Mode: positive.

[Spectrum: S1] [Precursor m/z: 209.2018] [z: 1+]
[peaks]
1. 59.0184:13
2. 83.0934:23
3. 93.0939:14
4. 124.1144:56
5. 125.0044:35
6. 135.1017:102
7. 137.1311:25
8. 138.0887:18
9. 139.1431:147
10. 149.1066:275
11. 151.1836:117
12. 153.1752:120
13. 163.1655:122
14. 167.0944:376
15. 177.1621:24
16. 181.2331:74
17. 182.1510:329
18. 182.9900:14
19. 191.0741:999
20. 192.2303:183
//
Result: Likely siloxane background ion. This scan alone may not settle the call. (p = 0.93). tR 638 s.

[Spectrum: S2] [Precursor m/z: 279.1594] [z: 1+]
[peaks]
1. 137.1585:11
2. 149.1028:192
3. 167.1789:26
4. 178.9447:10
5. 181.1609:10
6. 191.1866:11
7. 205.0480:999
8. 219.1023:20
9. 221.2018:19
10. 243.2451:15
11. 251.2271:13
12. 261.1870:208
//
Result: The ion is C16H23O4+. This scan alone may not settle the call. Much of the strong signal is not assigned to this ion. tR 572 s.

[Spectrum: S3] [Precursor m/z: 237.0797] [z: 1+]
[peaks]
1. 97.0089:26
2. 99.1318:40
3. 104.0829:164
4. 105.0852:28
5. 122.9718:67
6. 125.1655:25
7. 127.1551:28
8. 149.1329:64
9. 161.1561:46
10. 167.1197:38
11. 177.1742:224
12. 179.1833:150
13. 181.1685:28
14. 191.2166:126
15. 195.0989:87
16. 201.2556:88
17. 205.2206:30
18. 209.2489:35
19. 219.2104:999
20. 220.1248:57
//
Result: Tentative composition C12H14ClN2O+. This scan alone may not settle the call. tR 598 s.

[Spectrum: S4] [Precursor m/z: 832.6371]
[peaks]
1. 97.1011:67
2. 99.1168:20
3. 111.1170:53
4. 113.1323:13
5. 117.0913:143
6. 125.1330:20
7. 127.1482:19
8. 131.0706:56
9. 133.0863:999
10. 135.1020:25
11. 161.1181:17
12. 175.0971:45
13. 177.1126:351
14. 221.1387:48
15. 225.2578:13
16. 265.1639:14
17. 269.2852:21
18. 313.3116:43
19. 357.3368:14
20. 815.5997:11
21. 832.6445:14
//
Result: [M+NH4]+ of C42H86O14; a weak lead is CCCCCCCCCCCCCCCCOCCOCCOCCOCCOCCOCCOCCOCCOCCOCCOCCOCCOCCO or something close to it. (p = 0.56). tR 568 s.
Candidates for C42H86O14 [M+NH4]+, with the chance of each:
- 56% CCCCCCCCCCCCCCCCOCCOCCOCCOCCOCCOCCOCCOCCOCCOCCOCCOCCOCCO
- 44% other
Peak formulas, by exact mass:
- 97.1011 = C7H13+
- 111.1170 = C8H15+
- 117.0913 = C6H13O2+
- 131.0706 = C6H11O3+
- 133.0863 = C6H13O3+
- 175.0971 = C8H15O4+
- 177.1126 = C8H17O4+
- 221.1387 = C10H21O5+
- 313.3116 = C20H41O2+
- 832.6445 = precursor

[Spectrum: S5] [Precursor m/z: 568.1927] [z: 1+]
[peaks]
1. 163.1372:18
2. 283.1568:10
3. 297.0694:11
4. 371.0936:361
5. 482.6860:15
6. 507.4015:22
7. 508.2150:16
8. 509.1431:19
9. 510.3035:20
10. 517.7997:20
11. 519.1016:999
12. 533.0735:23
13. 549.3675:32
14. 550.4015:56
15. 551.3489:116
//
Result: Likely siloxane background ion. This scan alone may not settle the call. (p = 0.93). tR 661 s.

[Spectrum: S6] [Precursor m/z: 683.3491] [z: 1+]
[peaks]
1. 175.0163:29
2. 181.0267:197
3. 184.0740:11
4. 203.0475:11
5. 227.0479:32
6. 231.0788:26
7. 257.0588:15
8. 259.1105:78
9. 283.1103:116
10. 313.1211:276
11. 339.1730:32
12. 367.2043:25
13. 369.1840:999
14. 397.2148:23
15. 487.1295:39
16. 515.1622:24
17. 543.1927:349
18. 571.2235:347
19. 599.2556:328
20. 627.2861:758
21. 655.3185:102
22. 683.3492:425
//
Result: Tentative composition C35H57O9P2+. Another ion of the same compound would help confirm this. (p = 0.56). tR 556 s.
Peak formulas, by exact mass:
- 181.0267 = C5H10O5P+
- 543.1927 = C25H37O9P2+ (C10H20 lost)
- 571.2235 = C27H41O9P2+ (C8H16 lost)
- 599.2556 = C29H45O9P2+ (C6H12 lost)
- 627.2861 = C31H49O9P2+ (C4H8 lost)
- 655.3185 = C33H53O9P2+ (C2H4 lost)
- 683.3492 = precursor

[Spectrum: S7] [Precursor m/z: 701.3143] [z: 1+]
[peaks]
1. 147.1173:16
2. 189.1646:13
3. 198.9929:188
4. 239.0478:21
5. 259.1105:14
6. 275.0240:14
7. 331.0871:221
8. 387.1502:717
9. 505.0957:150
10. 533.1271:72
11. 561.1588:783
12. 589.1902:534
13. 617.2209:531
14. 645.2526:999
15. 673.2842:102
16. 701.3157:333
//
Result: Precursor loses C2H4 to 673.2842, C4H8 to 645.2526. Tentative formulas, best first: C30H54O16P+ (score 0.16, explains 100%). tR 623 s.

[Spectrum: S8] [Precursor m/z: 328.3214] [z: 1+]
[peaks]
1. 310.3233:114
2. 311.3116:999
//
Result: The ion is C20H42NO2+. This scan alone may not settle the call. Much of the strong signal is not assigned to this ion. tR 653 s.

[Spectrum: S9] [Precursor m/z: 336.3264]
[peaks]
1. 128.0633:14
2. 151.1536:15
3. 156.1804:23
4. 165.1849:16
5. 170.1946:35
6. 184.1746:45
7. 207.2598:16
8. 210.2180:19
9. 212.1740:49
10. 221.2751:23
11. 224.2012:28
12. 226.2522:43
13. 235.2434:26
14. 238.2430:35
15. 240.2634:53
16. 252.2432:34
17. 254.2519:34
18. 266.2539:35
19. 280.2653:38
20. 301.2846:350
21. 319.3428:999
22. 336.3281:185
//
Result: The ion is C22H42NO+. This scan alone may not settle the call. Much of the strong signal is not assigned to this ion. tR 713 s.

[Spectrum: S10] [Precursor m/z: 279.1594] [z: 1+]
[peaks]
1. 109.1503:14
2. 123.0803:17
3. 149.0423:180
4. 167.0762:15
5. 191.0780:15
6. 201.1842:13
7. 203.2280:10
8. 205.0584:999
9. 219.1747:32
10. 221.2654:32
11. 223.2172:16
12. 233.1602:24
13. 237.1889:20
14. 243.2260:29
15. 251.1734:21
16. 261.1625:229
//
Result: The ion is C16H23O4+. This scan alone may not settle the call. Much of the strong signal is not assigned to this ion. tR 530 s.

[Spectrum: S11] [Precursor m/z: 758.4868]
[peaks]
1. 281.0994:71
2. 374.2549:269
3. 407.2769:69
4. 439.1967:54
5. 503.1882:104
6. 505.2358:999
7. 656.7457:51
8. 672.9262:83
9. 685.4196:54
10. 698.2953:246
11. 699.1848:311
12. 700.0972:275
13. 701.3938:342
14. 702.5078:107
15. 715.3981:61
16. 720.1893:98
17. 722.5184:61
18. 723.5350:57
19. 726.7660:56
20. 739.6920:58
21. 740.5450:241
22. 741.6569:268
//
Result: Tentative composition C44H64N5O6+. Another ion of the same compound would help confirm this. tR 633 s.

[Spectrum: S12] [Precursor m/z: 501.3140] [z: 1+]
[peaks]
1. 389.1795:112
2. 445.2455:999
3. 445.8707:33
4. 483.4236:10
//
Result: Tentative composition C30H46O4P+. This scan alone may not settle the call. Much of the strong signal is not assigned to this ion. tR 685 s.

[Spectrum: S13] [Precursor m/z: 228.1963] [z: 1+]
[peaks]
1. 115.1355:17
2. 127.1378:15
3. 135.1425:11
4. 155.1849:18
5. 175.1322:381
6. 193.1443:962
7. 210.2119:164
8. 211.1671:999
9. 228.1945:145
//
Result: The ion is C13H26NO2+. This scan alone may not settle the call. tR 580 s.

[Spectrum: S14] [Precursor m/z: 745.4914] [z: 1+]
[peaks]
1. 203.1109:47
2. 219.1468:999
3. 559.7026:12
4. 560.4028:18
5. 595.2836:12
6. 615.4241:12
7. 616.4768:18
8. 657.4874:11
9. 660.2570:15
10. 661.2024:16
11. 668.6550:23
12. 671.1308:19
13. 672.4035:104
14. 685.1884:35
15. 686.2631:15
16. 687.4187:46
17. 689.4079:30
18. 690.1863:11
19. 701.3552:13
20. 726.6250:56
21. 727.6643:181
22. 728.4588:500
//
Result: C44H65N4O6+; most likely C44H61N3O6 as [M+NH4]+. No structure assigned. Another ion of the same compound would help confirm this. (p = 0.71). tR 662 s.
Peak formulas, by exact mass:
- 672.4035 = C40H54N3O6+ (C4H11N lost)
- 687.4187 = C40H55N4O6+ (C4H10 lost)
- 728.4588 = C44H62N3O6+ (NH3 lost)

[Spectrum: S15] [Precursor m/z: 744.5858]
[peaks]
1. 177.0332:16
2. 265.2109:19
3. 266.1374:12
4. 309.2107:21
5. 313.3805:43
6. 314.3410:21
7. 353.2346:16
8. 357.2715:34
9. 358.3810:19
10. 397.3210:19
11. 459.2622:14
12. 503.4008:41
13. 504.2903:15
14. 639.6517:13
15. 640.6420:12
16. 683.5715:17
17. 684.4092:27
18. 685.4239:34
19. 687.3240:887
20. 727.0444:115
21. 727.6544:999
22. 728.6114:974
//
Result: The ion is C38H82NO12+. This scan alone may not settle the call. Much of the strong signal is not assigned to this ion. tR 586 s.

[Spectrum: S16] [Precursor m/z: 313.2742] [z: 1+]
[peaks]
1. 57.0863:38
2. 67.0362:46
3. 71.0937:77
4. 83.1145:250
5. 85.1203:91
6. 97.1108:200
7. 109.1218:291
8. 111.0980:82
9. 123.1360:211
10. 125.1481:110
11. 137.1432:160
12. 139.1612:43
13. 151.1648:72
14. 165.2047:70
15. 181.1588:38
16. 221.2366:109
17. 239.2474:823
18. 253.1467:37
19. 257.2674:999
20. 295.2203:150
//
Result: The ion is C19H37O3+. This scan alone may not settle the call. tR 571 s.

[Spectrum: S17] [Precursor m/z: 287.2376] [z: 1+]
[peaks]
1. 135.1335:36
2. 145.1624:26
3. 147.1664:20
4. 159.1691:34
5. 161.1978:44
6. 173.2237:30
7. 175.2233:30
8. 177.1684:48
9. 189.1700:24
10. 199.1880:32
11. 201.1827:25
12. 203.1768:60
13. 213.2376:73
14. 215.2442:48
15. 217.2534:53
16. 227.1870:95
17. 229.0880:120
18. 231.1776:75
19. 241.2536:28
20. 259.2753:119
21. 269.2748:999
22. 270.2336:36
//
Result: The ion is C20H31O+. This scan alone may not settle the call. tR 517 s.

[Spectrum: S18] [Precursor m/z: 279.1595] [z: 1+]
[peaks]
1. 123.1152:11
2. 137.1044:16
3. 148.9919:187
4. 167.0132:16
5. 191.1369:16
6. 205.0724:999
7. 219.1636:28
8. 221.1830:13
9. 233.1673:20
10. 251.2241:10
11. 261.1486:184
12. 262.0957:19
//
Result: The ion is C16H23O4+. This scan alone may not settle the call. Much of the strong signal is not assigned to this ion. tR 599 s.

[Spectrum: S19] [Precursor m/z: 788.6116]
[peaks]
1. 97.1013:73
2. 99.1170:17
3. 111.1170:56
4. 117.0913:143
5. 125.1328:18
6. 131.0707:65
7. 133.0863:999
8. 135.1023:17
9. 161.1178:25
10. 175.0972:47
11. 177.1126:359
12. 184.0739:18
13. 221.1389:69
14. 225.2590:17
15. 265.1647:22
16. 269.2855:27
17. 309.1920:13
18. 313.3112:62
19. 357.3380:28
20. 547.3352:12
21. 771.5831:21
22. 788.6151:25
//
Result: [M+NH4]+ of C40H82O13; a weak lead is CCCCCCCCCCCCCCCCOCCOCCOCCOCCOCCOCCOCCOCCOCCOCCOCCOCCO or something close to it. (p = 0.58). tR 573 s.
Candidates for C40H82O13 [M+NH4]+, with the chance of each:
- 58% CCCCCCCCCCCCCCCCOCCOCCOCCOCCOCCOCCOCCOCCOCCOCCOCCOCCO
- 4% CCCCCCCCC(CCCCCC)COCCOCCOCCOCCOCCOCCOCCOCCOCCOCCOCCOCCO
- 38% other
Peak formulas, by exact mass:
- 97.1013 = C7H13+
- 111.1170 = C8H15+
- 117.0913 = C6H13O2+
- 131.0707 = C6H11O3+
- 133.0863 = C6H13O3+
- 175.0972 = C8H15O4+
- 177.1126 = C8H17O4+
- 221.1389 = C10H21O5+
- 313.3112 = C20H41O2+
- 788.6151 = precursor

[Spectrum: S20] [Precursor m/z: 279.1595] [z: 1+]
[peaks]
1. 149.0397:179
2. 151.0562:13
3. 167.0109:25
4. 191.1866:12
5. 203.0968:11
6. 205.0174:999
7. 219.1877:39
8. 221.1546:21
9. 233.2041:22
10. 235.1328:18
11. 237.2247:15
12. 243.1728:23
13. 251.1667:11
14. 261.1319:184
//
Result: The ion is C16H23O4+. This scan alone may not settle the call. Much of the strong signal is not assigned to this ion. tR 645 s.

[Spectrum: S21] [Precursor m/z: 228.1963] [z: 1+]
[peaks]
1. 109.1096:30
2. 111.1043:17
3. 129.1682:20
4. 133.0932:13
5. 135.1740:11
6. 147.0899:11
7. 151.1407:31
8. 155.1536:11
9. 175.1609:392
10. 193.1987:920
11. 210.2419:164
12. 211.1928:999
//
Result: Tentative composition C13H26NO2+. This scan alone may not settle the call. Much of the strong signal is not assigned to this ion. tR 610 s.

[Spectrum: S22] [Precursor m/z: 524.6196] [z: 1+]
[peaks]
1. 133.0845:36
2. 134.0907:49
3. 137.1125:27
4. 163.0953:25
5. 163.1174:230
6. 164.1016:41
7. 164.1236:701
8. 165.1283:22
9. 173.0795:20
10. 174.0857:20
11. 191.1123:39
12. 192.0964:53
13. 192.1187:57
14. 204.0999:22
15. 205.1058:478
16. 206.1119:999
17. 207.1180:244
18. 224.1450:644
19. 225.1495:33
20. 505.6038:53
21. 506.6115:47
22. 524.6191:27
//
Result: Likely inorganic or metal-containing ion. This scan alone may not settle the call. (p = 0.76). tR 705 s.

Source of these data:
Sample origin: Homo sapiens
Acquired on: LTQ Velos ETD
Sample metadata: clinical group: reference population (no known metabolic disease); method: lipidomics LC-MS/MS positive mode; material: cerebrospinal fluid
Data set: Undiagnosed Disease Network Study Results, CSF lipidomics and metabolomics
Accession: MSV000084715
